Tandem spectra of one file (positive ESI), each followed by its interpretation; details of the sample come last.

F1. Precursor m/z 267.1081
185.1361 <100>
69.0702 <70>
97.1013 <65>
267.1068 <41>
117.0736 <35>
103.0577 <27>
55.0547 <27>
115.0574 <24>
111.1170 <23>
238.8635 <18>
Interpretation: Fragments with one fitting formula: 69.0702 C5H9+, 55.0547 C4H7+. Candidate ion formulas, none certain: C11H23O3S2+ 0.22. Retention time: 1.6 min.

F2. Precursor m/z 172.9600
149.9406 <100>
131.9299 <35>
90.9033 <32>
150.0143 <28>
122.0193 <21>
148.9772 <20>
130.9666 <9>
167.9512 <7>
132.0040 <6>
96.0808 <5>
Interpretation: Likely inorganic or metal-containing ion. (p = 0.80). Retention time: 1.5 min.

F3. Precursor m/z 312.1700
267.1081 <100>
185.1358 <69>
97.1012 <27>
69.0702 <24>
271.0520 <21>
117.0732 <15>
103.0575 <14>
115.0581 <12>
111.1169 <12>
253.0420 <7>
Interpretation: Tentative composition C18H22N3O2+. Some main peaks are unassigned, so the spectrum may be mixed. Retention time: 1.6 min.

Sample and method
Source given for the study: environmental samples
Mass spectrometer: Q Exactive
Preparation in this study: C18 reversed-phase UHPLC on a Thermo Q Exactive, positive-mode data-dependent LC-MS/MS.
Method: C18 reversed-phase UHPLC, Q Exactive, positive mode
Data set: EMP 500 Metabolomics
Accession: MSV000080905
